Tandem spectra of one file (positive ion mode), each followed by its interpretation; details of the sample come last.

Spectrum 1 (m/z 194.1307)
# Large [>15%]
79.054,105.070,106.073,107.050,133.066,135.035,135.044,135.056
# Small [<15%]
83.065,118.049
Best ion formula, uncertain: C10H16N3O+. Estimated probability 0.66. Retention 11.1 min.
Fragment ions: 135.056 = C7H7N2O+ (loss of C3H9N); 133.066 = C9H9O+ (loss of CH7N3); 107.050 = C7H7O+ (loss of C3H9N3); 105.070 = C8H9+ (loss of C2H7N3O); 79.054 = C6H7+

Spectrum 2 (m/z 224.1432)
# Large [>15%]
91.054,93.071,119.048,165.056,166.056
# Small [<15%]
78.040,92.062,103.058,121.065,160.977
Small ions: 93.071 C7H9+. Ranked ion formulas (unconfirmed): C16H18N+ (score 0.45, explains 37%). Retention 11.1 min.

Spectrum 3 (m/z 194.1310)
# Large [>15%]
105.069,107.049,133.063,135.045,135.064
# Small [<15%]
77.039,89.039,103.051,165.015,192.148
Ion formula C10H16N3O+; adduct and structure open. A better scan would help confirm this. Much of the strong signal is not assigned to this ion. Retention 12.6 min.

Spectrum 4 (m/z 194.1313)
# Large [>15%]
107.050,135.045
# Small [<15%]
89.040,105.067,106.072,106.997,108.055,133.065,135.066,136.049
Ion formula C10H16N3O+; adduct and structure open. A better scan would help confirm this. Much of the strong signal is not assigned to this ion. Retention 11.1 min.

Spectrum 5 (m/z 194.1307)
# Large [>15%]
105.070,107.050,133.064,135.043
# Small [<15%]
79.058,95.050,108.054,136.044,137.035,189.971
Ion formula C10H16N3O+; adduct and structure open. A better scan would help confirm this. Retention 12.3 min.

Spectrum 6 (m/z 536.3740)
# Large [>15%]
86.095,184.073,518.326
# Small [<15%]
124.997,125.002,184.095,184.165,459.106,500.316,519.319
C27H55NO7P+; most likely C27H54NO7P as [M+H]+. No structure assigned. Estimated probability 0.82. Retention 11.9 min.
Fragment ions: 184.073 = C5H15NO4P+; 86.095 = C5H12N+

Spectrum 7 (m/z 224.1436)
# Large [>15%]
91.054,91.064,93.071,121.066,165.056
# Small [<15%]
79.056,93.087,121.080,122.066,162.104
Small ions: 93.071 C7H9+, 79.056 C6H7+. Ranked ion formulas (unconfirmed): C8H22N3O2S+ (score 0.14, explains 65%). Retention 11.5 min.

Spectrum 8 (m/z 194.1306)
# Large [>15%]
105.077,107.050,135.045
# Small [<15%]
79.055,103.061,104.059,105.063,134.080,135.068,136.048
Best ion formula, uncertain: C10H16N3O+. A better scan would help confirm this. Much of the strong signal is not assigned to this ion. Retention 11.9 min.

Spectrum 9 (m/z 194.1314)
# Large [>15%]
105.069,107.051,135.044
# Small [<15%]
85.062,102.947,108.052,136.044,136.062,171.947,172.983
Ion formula C10H16N3O+; adduct and structure open. A better scan would help confirm this. Much of the strong signal is not assigned to this ion. Retention 12.5 min.

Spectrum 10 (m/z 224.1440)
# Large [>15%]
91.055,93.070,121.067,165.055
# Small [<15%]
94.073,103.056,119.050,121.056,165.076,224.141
Ranked ion formulas (unconfirmed): C8H22N3O2S+ (score 0.13, explains 57%). Retention 11.1 min.

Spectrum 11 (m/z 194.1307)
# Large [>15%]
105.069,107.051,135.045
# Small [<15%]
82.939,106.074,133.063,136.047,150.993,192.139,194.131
Best ion formula, uncertain: C10H16N3O+. The call may need more than this one scan. Much of the strong signal is not assigned to this ion. Retention 11.8 min.

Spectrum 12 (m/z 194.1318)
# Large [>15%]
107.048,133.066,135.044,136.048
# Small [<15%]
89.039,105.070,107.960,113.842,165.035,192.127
Ion formula C10H16N3O+; adduct and structure open. A better scan would help confirm this. Retention 11.7 min.

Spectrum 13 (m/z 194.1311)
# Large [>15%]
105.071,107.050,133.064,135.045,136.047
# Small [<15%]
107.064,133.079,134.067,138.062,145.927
Ion formula C10H16N3O+; adduct and structure open. A better scan would help confirm this. Much of the strong signal is not assigned to this ion. Retention 11.2 min.

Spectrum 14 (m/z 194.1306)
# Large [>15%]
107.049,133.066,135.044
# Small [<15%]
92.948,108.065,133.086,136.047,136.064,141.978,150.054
Ion formula C10H16N3O+; adduct and structure open. A better scan would help confirm this. Retention 12.0 min.

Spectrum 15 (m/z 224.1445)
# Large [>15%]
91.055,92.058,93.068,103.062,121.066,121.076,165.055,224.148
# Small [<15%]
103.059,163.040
Ranked ion formulas (unconfirmed): C8H22N3O2S+ (score 0.12, explains 68%). Retention 12.0 min.

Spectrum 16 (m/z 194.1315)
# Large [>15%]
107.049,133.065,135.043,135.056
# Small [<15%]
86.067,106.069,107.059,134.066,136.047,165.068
Ion formula C10H16N3O+; adduct and structure open. A better scan would help confirm this. Retention 11.6 min.

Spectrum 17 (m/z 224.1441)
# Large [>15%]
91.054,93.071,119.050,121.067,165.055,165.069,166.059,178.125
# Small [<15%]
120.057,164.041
Neutral losses: C3H9N to 165.069. Small ions: 93.071 C7H9+. Ranked ion formulas (unconfirmed): C8H22N3O2S+ (score 0.12, explains 63%). Retention 11.3 min.

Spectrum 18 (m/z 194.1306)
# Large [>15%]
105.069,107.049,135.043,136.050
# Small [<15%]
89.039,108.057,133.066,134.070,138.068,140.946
Ion formula C10H16N3O+; adduct and structure open. A better scan would help confirm this. Retention 11.5 min.

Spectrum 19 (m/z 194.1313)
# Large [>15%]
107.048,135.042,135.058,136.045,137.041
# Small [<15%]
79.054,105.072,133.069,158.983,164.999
Ion formula C10H16N3O+; adduct and structure open. A better scan would help confirm this. Retention 11.3 min.

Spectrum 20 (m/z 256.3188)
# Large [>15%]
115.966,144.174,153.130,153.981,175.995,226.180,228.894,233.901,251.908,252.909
Unassigned. Retention 12.5 min.

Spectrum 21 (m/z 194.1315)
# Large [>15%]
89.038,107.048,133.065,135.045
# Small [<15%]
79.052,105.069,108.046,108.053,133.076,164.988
Best ion formula, uncertain: C10H16N3O+. The call may need more than this one scan. Retention 11.8 min.

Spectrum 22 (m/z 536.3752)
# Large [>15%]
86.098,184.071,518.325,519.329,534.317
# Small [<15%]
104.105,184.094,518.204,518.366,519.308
C27H55NO7P+; most likely C27H54NO7P as [M+H]+. No structure assigned. Retention 12.2 min.

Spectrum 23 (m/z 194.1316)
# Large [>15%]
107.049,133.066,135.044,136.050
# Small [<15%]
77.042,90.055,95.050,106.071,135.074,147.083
Ion formula C10H16N3O+; adduct and structure open. A better scan would help confirm this. Retention 11.5 min.

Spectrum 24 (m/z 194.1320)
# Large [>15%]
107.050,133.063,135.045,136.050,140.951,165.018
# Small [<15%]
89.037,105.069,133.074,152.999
Ion formula C10H16N3O+; adduct and structure open. A better scan would help confirm this. Retention 12.5 min.

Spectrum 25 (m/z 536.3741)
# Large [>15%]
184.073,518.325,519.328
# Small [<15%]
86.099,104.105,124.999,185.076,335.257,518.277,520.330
Ion formula C27H55NO7P+; adduct and structure open. A better scan would help confirm this. Retention 12.1 min.

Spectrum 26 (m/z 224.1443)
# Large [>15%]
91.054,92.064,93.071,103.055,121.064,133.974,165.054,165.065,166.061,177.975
Small ions: 93.071 C7H9+. Retention 12.2 min.

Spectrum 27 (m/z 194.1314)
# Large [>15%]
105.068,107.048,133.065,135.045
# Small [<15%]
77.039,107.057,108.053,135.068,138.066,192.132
Ion formula C10H16N3O+; adduct and structure open. A better scan would help confirm this. Much of the strong signal is not assigned to this ion. Retention 12.1 min.

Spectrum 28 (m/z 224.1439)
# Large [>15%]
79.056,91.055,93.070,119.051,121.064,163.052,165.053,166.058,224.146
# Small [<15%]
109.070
Small ions: 79.056 C6H7+. Retention 11.4 min.

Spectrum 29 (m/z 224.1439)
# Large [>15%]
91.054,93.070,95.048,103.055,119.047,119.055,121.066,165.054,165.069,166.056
Neutral losses: C3H9N to 165.069. Retention 12.0 min.

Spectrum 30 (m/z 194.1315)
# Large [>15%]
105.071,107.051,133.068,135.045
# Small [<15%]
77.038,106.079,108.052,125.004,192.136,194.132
Best ion formula, uncertain: C10H16N3O+. A better scan would help confirm this. Retention 11.2 min.

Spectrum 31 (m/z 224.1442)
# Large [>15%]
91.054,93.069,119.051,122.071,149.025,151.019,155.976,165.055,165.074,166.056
Ranked ion formulas (unconfirmed): C8H22N3O2S+ (score 0.08, explains 52%). Retention 12.4 min.

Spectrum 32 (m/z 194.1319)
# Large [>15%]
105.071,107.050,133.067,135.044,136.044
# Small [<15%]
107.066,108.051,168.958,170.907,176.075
Best ion formula, uncertain: C10H16N3O+. A better scan would help confirm this. Retention 11.4 min.

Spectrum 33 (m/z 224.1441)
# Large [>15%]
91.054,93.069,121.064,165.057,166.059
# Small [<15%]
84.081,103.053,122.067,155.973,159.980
Ranked ion formulas (unconfirmed): C16H18N+ (score 0.79, explains 40%). The first would be C16H17N as [M+H]+. Assuming C16H18N+: fragment formulas: 103.053 C8H7+, 93.069 C7H9+, 91.054 C7H7+, 84.081 C5H10N+. Retention 12.3 min.

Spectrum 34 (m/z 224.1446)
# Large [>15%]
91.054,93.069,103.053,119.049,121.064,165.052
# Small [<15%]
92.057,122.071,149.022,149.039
Unknown. Retention 11.4 min.
